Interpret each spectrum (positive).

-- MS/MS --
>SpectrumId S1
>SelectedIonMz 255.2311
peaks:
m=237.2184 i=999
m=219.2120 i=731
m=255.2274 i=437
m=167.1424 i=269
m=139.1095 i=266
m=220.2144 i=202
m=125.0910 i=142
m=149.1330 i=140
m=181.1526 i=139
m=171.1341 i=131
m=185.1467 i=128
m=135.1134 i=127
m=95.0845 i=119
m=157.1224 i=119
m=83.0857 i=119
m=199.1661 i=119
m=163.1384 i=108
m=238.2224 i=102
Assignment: Ion C16H31O2+, likely [M+H]+ of C16H30O2; structure open. A better scan would help confirm this. RT 5.7 min.
Ranked candidates for C16H30O2 [M+H]+: 5-hexadecanolide, CCCCCCCCCCCC1CCCC(=O)O1, p=0.13; not listed, p=0.87

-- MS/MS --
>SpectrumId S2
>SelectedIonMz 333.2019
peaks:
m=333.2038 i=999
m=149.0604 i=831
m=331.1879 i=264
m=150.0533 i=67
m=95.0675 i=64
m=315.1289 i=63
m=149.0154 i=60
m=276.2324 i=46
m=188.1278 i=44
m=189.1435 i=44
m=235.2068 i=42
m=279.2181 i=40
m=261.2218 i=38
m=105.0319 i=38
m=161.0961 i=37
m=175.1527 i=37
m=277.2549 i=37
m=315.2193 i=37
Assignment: Best ion formula, uncertain: C20H29O4+. A better scan would help confirm this. RT 5.8 min.

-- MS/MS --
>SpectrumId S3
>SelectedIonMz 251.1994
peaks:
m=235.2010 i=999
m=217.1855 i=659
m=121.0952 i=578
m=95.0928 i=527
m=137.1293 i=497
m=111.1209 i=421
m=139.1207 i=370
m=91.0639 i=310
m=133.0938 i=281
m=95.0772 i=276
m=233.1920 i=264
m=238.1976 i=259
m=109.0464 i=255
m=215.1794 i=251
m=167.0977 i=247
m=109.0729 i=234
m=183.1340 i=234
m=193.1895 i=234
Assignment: Losses from the precursor: 2 H2O to 215.1794. RT 5.8 min.

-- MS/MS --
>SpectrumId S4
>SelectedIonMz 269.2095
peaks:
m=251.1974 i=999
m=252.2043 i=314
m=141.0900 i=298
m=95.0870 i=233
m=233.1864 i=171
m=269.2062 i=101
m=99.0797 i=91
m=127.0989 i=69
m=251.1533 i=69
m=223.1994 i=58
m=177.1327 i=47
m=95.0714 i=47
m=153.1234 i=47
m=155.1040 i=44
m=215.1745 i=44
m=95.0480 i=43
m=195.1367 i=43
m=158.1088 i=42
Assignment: Best ion formula, uncertain: C16H29O3+. A better scan would help confirm this. RT 5.7 min.

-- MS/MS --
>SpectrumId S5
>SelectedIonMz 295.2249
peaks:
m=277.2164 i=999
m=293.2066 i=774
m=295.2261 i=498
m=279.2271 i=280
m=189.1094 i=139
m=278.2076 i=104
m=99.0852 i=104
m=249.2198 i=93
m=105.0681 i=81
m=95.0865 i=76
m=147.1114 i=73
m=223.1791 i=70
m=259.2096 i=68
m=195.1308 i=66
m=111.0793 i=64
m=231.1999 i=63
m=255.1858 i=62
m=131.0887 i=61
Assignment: Best ion formula, uncertain: C18H31O3+. RT 5.9 min.

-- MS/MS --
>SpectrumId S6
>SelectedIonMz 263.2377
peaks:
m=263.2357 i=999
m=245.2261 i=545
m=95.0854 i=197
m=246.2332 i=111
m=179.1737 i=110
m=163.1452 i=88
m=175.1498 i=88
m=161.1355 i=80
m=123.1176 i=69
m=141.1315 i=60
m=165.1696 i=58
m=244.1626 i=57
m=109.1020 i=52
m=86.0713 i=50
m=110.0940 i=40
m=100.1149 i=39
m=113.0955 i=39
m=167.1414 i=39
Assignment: Composition C18H31O+; not identified further. RT 5.8 min.

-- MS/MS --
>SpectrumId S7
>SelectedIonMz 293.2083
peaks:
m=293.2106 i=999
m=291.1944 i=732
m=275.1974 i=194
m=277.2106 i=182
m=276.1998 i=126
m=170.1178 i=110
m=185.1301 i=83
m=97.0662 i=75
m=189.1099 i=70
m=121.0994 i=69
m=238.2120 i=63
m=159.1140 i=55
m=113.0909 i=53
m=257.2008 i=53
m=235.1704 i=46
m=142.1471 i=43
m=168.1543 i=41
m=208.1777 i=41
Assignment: Best ion formula, uncertain: C18H29O3+. A better scan would help confirm this. RT 5.7 min.

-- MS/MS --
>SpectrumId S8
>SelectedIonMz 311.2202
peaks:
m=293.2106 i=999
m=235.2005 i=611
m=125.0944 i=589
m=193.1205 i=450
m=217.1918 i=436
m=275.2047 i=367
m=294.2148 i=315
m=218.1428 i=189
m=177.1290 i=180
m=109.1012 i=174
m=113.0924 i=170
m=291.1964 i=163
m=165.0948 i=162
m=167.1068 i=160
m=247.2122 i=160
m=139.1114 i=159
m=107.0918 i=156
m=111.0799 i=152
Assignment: Best ion formula, uncertain: C18H31O4+. RT 5.8 min.

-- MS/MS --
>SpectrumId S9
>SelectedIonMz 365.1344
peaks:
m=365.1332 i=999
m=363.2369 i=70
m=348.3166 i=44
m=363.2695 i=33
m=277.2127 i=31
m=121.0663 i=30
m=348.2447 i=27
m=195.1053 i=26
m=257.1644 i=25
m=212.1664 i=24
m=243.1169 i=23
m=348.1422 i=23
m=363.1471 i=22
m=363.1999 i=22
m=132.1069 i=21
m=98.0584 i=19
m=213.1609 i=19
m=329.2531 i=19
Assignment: Best ion formula, uncertain: C20H22NaO5+. This ion alone may not settle the call. RT 5.6 min.

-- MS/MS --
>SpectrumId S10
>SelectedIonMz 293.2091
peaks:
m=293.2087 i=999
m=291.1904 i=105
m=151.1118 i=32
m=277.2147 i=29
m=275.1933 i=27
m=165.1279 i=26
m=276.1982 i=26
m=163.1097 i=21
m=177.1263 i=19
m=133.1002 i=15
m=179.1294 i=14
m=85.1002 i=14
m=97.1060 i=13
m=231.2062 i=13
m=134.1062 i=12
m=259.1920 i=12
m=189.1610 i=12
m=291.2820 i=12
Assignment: Best ion formula, uncertain: C18H29O3+. A better scan would help confirm this. RT 5.7 min.

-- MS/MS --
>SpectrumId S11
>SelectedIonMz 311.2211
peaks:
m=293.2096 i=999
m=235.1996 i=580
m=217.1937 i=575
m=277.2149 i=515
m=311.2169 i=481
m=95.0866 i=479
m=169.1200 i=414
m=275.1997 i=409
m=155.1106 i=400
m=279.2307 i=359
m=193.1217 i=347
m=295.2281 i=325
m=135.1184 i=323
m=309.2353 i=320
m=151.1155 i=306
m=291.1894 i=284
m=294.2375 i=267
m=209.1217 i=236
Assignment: Best ion formula, uncertain: C18H31O4+. RT 5.8 min.

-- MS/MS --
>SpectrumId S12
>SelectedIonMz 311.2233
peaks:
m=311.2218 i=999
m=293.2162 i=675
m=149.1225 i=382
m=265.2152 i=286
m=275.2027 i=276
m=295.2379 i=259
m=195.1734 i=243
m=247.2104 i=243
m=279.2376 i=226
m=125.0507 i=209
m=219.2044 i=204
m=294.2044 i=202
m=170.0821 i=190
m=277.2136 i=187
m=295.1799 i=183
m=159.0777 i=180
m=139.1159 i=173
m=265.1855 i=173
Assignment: Best ion formula, uncertain: C18H31O4+. A better scan would help confirm this. Much of the strong signal is not assigned to this ion. RT 5.9 min.

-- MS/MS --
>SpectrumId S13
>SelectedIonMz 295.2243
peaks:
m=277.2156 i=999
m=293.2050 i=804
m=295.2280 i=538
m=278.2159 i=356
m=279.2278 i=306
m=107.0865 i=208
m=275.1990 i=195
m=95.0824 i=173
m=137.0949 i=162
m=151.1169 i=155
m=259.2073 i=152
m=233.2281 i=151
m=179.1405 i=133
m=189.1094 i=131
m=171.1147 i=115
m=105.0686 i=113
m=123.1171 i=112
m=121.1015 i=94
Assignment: Best ion formula, uncertain: C18H31O3+. RT 5.9 min.

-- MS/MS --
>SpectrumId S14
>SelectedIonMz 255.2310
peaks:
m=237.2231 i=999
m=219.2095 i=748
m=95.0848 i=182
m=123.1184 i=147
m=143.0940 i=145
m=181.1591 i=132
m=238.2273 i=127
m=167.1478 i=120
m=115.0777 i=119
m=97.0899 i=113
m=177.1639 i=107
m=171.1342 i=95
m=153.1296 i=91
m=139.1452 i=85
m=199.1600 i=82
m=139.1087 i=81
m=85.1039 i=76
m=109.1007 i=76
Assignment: Ion C16H31O2+, likely [M+H]+ of C16H30O2; structure open. RT 5.8 min.
Ranked candidates for C16H30O2 [M+H]+: 5-hexadecanolide, CCCCCCCCCCCC1CCCC(=O)O1, p=0.15; not listed, p=0.85

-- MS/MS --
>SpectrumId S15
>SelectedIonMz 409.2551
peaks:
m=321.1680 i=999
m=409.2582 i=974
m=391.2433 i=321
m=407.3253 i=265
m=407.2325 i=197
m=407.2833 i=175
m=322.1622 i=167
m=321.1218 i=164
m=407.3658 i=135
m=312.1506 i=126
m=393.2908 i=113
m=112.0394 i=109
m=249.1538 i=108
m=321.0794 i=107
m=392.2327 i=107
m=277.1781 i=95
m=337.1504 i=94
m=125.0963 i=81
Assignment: Losses from the precursor: NH3 to 392.2327, H2O to 391.2433. RT 5.6 min.

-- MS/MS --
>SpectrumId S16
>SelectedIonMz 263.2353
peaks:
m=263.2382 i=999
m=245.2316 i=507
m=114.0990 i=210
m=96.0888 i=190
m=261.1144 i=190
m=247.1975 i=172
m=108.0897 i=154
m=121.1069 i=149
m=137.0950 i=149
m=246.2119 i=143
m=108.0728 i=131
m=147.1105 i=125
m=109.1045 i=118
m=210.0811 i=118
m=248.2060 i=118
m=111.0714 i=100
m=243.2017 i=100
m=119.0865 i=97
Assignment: Best ion formula, uncertain: C18H31O+. A better scan would help confirm this. RT 5.9 min.

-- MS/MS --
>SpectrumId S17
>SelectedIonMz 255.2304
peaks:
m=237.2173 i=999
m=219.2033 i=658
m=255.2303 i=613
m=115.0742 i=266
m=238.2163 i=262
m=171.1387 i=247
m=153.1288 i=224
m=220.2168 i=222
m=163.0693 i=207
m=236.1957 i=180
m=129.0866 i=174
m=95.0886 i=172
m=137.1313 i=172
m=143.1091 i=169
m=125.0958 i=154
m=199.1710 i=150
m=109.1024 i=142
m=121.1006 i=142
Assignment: Composition C16H31O2+; not identified further. RT 5.7 min.

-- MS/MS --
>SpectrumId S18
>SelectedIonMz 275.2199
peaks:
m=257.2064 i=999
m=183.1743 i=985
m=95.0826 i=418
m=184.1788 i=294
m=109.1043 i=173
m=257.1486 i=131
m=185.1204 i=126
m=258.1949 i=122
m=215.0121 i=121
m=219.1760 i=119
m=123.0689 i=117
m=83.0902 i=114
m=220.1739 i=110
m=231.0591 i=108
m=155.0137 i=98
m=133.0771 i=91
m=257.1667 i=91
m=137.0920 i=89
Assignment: Best ion formula, uncertain: C15H31O4+. RT 5.8 min.

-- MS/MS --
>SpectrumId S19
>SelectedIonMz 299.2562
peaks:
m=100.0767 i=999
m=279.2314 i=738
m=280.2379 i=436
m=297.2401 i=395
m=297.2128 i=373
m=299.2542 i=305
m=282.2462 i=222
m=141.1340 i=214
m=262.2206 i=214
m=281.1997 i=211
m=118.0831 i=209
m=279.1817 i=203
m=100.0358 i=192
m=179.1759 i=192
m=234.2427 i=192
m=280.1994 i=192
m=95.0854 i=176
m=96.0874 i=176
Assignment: Best ion formula, uncertain: C18H35O3+. A better scan would help confirm this. Much of the strong signal is not assigned to this ion. RT 5.6 min.

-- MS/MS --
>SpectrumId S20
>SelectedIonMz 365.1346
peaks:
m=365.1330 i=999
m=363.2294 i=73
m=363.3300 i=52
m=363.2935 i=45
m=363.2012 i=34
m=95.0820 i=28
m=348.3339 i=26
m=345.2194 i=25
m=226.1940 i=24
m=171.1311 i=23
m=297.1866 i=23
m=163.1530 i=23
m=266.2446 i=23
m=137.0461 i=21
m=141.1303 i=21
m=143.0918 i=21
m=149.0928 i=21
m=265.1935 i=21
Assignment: Composition C20H22NaO5+; not identified further. This ion alone may not settle the call. RT 5.8 min.

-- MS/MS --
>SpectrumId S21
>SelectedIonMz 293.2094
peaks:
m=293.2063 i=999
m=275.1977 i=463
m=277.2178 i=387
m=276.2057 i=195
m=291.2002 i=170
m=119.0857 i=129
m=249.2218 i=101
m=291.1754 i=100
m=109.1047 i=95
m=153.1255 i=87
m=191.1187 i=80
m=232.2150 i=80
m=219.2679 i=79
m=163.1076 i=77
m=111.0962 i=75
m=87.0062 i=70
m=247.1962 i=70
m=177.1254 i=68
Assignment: Formula candidates: C18H29O3+, score 0.92. Losses from the precursor: H2O to 275.1977, CO2 to 249.2218. Low-mass fragments fit 87.0062 C3H3O3+. RT 5.8 min.

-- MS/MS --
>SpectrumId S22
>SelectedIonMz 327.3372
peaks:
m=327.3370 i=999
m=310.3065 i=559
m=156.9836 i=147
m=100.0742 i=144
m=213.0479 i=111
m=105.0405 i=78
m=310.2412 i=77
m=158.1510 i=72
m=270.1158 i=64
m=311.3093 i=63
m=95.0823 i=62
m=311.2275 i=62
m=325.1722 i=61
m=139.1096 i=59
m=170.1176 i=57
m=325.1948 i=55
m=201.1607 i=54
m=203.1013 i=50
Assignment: Composition C20H43N2O+; not identified further. A better scan would help confirm this. RT 5.9 min.

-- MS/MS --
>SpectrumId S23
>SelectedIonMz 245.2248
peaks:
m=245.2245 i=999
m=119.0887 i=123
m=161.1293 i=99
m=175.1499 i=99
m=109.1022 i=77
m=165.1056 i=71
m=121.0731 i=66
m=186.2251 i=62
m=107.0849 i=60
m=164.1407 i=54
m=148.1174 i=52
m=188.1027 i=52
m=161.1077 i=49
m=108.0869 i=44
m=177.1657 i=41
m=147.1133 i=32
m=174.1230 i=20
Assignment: Best ion formula, uncertain: C18H29+. This ion alone may not settle the call. RT 5.8 min.

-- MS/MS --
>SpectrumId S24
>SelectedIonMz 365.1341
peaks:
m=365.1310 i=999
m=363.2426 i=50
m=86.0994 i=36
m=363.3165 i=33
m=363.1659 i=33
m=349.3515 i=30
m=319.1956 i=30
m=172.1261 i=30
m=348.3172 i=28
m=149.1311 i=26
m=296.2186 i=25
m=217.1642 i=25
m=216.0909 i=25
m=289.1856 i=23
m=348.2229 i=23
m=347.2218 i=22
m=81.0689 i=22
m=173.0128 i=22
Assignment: Composition C20H22NaO5+; not identified further. This ion alone may not settle the call. RT 5.7 min.

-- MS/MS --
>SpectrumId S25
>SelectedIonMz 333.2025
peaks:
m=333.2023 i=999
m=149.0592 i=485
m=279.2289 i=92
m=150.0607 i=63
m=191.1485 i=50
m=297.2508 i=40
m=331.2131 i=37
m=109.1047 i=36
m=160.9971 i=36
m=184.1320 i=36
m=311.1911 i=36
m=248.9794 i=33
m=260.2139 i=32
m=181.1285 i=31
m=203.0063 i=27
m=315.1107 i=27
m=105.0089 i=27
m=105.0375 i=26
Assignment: Best ion formula, uncertain: C20H29O4+. A better scan would help confirm this. RT 5.7 min.

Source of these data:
Source given for the study: environmental samples
Acquired on: maXis
Sample: setting: semi-arid steppe facility; method: reverse phase C18, positive ESI, maXis II; material: soil swab near human cadaver; treatment: cadaver decomposition
Study: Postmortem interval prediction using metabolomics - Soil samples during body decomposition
